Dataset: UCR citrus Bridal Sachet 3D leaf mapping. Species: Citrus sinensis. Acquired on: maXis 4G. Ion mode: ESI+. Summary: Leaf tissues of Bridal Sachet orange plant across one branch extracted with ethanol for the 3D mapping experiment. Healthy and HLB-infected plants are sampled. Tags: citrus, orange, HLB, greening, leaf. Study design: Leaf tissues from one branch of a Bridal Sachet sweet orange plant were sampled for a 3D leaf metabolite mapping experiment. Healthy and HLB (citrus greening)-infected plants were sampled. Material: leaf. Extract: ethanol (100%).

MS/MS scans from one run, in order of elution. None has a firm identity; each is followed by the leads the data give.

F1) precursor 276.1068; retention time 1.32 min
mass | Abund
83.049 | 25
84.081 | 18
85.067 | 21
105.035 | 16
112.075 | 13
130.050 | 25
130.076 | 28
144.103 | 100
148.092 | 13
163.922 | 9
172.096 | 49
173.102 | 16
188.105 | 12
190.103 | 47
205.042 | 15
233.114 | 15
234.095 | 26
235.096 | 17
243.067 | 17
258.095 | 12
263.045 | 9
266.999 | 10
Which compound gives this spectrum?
Tentative composition C11H18NO7+. A better scan would help confirm this.

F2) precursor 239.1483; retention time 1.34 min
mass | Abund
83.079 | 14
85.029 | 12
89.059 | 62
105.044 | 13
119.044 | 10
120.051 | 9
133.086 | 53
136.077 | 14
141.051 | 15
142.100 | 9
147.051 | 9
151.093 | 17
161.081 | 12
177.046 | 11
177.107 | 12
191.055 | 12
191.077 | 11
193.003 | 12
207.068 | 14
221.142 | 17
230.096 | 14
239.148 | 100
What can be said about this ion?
[M+H]+ of C10H22O6; a weak lead is pentaethylene glycol, OCCOCCOCCOCCOCCO or something close to it.

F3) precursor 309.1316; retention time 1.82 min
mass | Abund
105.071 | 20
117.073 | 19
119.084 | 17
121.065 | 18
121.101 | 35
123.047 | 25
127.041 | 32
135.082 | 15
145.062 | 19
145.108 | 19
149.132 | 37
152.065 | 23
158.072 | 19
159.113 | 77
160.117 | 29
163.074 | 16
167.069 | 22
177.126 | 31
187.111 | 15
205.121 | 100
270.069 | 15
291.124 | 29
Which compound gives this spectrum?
Tentative composition C16H21O6+. A better scan would help confirm this.

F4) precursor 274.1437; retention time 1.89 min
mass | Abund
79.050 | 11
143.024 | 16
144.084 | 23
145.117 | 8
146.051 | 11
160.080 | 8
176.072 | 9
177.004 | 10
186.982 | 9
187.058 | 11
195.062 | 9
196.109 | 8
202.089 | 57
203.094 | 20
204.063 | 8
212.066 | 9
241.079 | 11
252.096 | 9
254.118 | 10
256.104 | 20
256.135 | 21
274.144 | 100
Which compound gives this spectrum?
Tentative composition C16H20NO3+.

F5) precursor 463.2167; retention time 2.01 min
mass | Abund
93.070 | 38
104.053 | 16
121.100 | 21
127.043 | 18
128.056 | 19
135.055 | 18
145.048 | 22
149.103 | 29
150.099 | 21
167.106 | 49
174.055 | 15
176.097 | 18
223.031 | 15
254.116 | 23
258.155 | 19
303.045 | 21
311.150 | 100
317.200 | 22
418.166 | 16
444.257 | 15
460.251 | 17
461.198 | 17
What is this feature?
Tentative composition C21H35O11+. A better scan would help confirm this. Some main peaks are unassigned, so the spectrum may be mixed.

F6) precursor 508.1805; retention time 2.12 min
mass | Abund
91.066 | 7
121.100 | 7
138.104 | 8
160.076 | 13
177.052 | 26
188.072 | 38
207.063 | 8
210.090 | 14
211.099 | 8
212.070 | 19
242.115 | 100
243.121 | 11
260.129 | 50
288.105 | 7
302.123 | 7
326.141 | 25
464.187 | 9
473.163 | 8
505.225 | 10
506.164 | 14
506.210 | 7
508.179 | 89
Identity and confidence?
C24H30NO11+; most likely C24H29NO11 as [M+H]+. No structure assigned. A better scan would help confirm this. Estimated probability 0.86.
Annotated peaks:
121.100: C9H13+
160.076: C10H10NO+
207.063: C11H11O4+
210.090: C14H12NO+
212.070: C13H10NO2+
242.115: C15H16NO2+
243.121: C12H19O5+
260.129: C15H18NO3+
288.105: C12H18NO7+
302.123: C13H20NO7+
326.141: C12H24NO9+ (loss of C12H6O2)
464.187: C23H30NO9+ (loss of CO2)
508.179: C24H30NO11+ (precursor)

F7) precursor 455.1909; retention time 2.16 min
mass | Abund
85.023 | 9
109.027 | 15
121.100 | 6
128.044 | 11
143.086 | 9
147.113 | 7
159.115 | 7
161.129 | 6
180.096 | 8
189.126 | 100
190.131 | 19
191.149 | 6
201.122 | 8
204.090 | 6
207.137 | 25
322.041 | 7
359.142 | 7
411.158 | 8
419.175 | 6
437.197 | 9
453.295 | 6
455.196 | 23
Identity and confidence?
The ion is C22H31O10+. A better scan would help confirm this. Estimated probability 0.97.
Annotated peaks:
109.027: C6H5O2+
121.100: C9H13+
143.086: C11H11+
159.115: C12H15+
189.126: C13H17O+
207.137: C13H19O2+

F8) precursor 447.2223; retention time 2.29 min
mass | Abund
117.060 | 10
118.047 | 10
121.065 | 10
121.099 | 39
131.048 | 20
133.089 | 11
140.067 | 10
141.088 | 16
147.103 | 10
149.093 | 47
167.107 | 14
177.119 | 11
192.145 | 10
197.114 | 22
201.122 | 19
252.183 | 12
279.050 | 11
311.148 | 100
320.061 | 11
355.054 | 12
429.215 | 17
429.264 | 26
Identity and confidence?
Candidate ion formulas, none certain: C22H31N4O6+ (79% of fragment height).

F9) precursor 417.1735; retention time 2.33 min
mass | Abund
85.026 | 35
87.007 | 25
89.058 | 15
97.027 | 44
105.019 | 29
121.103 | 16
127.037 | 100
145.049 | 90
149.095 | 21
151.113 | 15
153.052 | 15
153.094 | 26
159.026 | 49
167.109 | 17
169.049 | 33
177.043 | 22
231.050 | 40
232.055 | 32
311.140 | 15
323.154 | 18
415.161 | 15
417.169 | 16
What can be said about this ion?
By mass alone: 151.113 C10H15O+, 89.058 C4H9O2+, 87.007 C3H3O3+.

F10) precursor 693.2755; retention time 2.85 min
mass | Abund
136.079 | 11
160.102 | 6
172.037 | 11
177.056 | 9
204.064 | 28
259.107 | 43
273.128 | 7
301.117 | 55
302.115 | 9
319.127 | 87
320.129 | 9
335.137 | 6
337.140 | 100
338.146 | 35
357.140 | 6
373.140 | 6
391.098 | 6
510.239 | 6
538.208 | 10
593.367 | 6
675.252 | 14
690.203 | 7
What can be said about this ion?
C35H41N4O11+; most likely C35H40N4O11 as [M+H]+. No structure assigned. A better scan would help confirm this. Estimated probability 0.75.
Annotated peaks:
177.056: C10H9O3+
204.064: C11H10NO3+
259.107: C14H15N2O3+
301.117: C16H17N2O4+
319.127: C16H19N2O5+

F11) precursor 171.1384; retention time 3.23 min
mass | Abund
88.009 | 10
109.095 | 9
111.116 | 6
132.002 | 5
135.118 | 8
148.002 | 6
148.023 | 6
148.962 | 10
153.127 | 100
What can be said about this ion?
C10H19O2+; most likely C10H18O2 as [M+H]+. No structure assigned. A better scan would help confirm this. Estimated probability 0.88.
Structure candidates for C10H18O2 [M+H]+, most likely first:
delta-Decalactone, CCCCCC1CCCC(=O)O1 (0.19)
Citronellic acid, CC(C)=CCCC(C)CC(=O)O (0.08)
not listed (0.73)
Annotated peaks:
111.116: C8H15+ (loss of C2H4O2)
135.118: C10H15+ (loss of 2 H2O)
153.127: C10H17O+ (loss of H2O)

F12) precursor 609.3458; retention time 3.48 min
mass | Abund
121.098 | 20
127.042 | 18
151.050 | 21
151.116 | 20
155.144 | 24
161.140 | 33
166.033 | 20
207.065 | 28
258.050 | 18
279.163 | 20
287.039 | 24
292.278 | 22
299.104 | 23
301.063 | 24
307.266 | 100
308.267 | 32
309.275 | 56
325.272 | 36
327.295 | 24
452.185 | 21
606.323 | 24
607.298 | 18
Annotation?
By mass alone: 161.140 C6H17N4O+, 155.144 C10H19O+.

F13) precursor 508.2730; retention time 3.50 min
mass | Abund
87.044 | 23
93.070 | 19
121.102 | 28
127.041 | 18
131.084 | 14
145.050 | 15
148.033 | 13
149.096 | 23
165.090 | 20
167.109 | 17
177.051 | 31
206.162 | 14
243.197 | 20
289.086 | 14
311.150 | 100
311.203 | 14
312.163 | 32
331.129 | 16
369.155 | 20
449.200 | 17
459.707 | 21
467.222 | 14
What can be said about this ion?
Neutral losses: C3H9N to 449.200. By mass alone: 121.102 C9H13+, 93.070 C7H9+, 87.044 C4H7O2+.

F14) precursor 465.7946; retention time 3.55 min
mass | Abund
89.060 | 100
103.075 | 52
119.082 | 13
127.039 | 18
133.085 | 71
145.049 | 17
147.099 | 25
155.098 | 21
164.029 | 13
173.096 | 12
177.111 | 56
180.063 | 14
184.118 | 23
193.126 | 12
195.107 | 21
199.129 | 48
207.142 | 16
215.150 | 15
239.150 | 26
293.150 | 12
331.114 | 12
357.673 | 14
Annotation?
By mass alone: 89.060 C4H9O2+.

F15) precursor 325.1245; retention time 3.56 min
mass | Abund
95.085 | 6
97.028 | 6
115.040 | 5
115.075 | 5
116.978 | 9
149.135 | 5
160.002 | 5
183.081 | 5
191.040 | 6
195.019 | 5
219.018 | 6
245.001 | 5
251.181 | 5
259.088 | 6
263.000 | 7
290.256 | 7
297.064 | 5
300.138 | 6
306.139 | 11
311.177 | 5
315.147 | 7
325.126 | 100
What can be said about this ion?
By mass alone: 95.085 C7H11+.
